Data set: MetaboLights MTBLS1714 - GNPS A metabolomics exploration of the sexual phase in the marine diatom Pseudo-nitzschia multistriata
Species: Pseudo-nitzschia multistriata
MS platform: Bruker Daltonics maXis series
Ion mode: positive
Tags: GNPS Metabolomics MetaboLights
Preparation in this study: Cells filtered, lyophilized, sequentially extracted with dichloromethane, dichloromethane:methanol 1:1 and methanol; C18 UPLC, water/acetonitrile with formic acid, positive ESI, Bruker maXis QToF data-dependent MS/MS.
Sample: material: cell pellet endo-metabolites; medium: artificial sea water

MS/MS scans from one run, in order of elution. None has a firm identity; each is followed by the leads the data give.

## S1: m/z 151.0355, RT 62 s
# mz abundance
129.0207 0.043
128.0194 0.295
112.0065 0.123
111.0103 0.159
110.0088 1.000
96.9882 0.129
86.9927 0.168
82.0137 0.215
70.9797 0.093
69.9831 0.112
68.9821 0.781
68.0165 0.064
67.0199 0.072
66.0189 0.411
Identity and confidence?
Likely magnesium adduct ion: MgC5H7N2O2+.

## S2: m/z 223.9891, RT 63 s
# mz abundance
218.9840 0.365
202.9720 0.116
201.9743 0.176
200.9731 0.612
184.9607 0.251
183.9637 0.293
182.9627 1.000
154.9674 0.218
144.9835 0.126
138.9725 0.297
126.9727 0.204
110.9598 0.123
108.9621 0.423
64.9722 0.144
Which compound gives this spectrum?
Reads as inorganic or metal-containing ion.

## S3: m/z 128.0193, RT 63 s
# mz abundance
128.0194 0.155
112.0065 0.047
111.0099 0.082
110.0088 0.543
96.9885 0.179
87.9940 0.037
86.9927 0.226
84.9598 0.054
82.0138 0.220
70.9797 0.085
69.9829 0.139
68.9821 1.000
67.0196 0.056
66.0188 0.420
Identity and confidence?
Likely magnesium adduct ion: MgC3H6NO3+.

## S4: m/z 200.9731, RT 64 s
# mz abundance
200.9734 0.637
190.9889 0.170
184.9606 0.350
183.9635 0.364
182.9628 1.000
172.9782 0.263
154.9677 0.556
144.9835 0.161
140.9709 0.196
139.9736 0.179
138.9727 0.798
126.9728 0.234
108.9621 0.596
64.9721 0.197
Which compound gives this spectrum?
Reads as inorganic or metal-containing ion.

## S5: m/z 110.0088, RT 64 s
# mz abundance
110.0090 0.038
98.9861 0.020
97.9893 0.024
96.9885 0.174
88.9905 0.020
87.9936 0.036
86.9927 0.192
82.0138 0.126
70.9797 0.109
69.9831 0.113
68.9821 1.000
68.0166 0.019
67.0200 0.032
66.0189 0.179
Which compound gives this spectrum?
Likely magnesium adduct ion: MgC3H4NO2+.

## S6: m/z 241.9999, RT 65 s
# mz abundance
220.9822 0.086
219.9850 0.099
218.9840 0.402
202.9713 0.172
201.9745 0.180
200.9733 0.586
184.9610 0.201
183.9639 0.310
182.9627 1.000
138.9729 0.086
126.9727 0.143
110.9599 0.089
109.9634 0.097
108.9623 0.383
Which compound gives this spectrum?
Reads as inorganic or metal-containing ion.

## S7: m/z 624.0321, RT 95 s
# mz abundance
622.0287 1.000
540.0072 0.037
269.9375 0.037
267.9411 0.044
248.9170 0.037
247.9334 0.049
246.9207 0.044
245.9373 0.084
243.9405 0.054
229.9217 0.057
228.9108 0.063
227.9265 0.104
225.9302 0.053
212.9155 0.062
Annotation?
Reads as inorganic or metal-containing ion.

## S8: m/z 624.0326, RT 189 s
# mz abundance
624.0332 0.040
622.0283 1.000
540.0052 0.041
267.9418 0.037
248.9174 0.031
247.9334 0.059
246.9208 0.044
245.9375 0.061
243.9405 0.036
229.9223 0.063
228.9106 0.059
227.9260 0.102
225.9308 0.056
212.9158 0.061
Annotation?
Reads as inorganic or metal-containing ion.

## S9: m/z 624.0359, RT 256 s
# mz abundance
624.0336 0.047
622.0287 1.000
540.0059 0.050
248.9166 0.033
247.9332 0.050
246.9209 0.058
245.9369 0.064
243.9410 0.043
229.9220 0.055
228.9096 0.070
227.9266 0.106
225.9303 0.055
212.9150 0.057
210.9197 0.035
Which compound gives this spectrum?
Reads as inorganic or metal-containing ion.

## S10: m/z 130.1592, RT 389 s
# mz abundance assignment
130.1591 1.000 C8H20N+ precursor
88.9813 0.020
78.9969 0.021
74.0965 0.195 C4H12N+ loss of C4H8
Best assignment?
Tentative composition C8H20N+.

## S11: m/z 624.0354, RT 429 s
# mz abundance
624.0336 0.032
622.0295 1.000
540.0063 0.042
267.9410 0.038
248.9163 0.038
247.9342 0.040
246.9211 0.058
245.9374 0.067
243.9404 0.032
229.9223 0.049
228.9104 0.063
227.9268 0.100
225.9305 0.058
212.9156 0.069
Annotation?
Reads as inorganic or metal-containing ion.

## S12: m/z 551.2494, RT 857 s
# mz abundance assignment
551.2481 0.075 C23H44NaO11S+ precursor
367.2447 0.020
341.0514 0.083 C9H18NaO10S+
327.2432 0.025
326.2389 0.187
325.2350 1.000 C17H34NaO4+
249.0046 0.064
230.9937 0.145
184.0739 0.032
149.0207 0.036
115.0372 0.025
Annotation?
Probably SQMG 14:0, C23H44O11S, as [M+Na]+.

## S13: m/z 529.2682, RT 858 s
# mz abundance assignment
303.2527 0.045 C17H35O4+
286.2456 0.197
285.2424 1.000 C17H33O3+
229.2169 0.092 C14H29O2+
212.2095 0.094
211.2057 0.661 C14H27O+
191.0008 0.037
123.1173 0.039
111.1171 0.036
109.1014 0.057 C8H13+
95.0852 0.098 C7H11+
85.1011 0.042 C6H13+
81.0699 0.041 C6H9+
71.0855 0.062 C5H11+
Annotation?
Probably SQMG 14:0, C23H44O11S, as [M+H]+.

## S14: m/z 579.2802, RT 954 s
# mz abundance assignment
579.2754 0.055 C25H48NaO11S+ precursor
354.2708 0.212
353.2669 1.000 C19H38NaO4+
341.0518 0.118 C9H18NaO10S+
230.9923 0.110
Annotation?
Probably SQMG 16:0, C25H48O11S, as [M+Na]+.

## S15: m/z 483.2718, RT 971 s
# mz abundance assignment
312.2623 0.181
311.2585 1.000 C19H35O3+ loss of C3H9O6P
237.2228 0.073 C16H29O+
155.0107 0.084 C3H8O5P+
98.9846 0.118 H4O4P+
83.0853 0.049 C6H11+
69.0698 0.052 C5H9+
Identity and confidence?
Tentatively the lipid LPG 16:1 (C22H43O9P, [M+H]+).

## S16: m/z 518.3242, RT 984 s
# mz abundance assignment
518.3223 0.011 C26H49NO7P+ precursor
185.0766 0.057
184.0735 1.000 C5H15NO4P+
124.9999 0.121 C2H6O4P+
104.1071 0.018
98.9841 0.023
86.0964 0.115 C5H12N+
71.0730 0.013
Best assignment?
Ion C26H49NO7P+, likely [M+H]+ of C26H48NO7P; structure open. Likely class: Glycerophospholipids.

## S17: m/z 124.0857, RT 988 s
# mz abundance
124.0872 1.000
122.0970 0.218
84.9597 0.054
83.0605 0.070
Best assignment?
Tentative composition C6H10N3+.

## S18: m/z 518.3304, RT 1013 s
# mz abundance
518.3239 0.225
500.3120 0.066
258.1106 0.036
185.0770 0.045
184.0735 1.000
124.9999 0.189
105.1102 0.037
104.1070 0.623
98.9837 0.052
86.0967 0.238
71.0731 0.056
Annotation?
Low-mass fragments fit 104.1070 C5H14NO+, 86.0967 C5H12N+. Often a marker: 104.1070 (choline); isomers are possible. Candidate ion formulas, none certain: C24H49NNaO9+, score 0.41.

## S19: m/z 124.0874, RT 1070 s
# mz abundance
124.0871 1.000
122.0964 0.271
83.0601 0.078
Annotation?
Tentative composition C6H10N3+.

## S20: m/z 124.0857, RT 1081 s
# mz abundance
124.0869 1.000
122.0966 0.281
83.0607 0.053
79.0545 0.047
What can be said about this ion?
Ion C6H10N3+, likely [M+H]+ of C6H9N3; structure open.

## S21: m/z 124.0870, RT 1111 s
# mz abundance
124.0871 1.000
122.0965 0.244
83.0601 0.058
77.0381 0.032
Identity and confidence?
Tentative composition C6H10N3+.

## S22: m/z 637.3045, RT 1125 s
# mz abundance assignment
637.3037 0.432 C33H51O8P2+ precursor
583.2478 0.058
582.2459 0.364
581.2424 1.000 C29H43O8P2+ loss of C4H8
526.1828 0.078
525.1794 0.254 C25H35O8P2+ loss of C8H16
393.0875 0.069 C15H23O8P2+
337.0241 0.088 C11H15O8P2+
226.9524 0.141
175.0154 0.055 C6H8O4P+
163.0151 0.051 C5H8O4P+
147.1166 0.110 C11H15+
119.0848 0.050 C9H11+
83.0492 0.163 C5H7O+
Which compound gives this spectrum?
Tentative composition C33H51O8P2+.
Ranked candidates for C33H50O8P2 [M+H]+: CC(C)(C)c1ccc(OP2(=O)OCC3(CO2)COP(=O)(Oc2ccc(C(C)(C)C)cc2C(C)(C)C)OC3)c(C(C)(C)C)c1 (48%) | something else (52%)

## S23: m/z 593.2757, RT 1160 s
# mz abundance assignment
593.2755 1.000 C35H37N4O5+ precursor
461.2332 0.054
460.2241 0.056 C27H30N3O4+ loss of C8H7NO
447.2169 0.081
446.2078 0.135 C26H28N3O4+ loss of C9H9NO
445.2021 0.200
433.2381 0.075
432.1921 0.081 C25H26N3O4+ loss of C10H11NO
431.1865 0.123
419.2221 0.087
418.2135 0.053 C25H28N3O3+ loss of C10H9NO2
417.2071 0.066
405.2072 0.047
403.1905 0.053
What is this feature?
Ion C35H37N4O5+, likely [M+H]+ of C35H36N4O5; structure open. Likely class: Tetrapyrroles and derivatives.

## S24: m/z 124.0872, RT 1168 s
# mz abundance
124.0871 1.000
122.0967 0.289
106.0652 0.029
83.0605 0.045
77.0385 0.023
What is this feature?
Tentative composition C6H10N3+.

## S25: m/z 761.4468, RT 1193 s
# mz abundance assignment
761.4466 0.244 C37H70NaO12S+ precursor
551.2485 0.132 C23H44NaO11S+
537.4393 0.049
536.4362 0.373
535.4326 1.000
326.2390 0.036
325.2343 0.141 C17H34NaO4+
226.9530 0.040
198.9754 0.036
Which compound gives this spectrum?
Tentatively the lipid SQDG 28:0 (C37H70O12S, [M+Na]+). This scan alone may not settle the call.

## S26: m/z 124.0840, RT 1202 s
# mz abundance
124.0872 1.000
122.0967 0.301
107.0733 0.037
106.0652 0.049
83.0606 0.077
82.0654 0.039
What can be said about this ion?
Unassigned.

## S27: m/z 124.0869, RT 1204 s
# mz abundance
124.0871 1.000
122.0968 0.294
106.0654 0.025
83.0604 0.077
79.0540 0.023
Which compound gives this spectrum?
Ion C6H10N3+, likely [M+H]+ of C6H9N3; structure open.

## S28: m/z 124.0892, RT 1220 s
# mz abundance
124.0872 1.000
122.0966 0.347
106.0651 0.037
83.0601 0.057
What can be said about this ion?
Ion C6H10N3+, likely [M+H]+ of C6H9N3; structure open.

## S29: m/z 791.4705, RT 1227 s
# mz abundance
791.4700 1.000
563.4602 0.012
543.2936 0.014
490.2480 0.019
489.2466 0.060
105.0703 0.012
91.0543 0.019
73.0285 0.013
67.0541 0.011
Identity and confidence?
Low-mass fragments fit 105.0703 C8H9+, 91.0543 C7H7+, 73.0285 C3H5O2+, 67.0541 C5H7+. Often a marker: 91.0543 (benzyl or tropylium); isomers are possible.
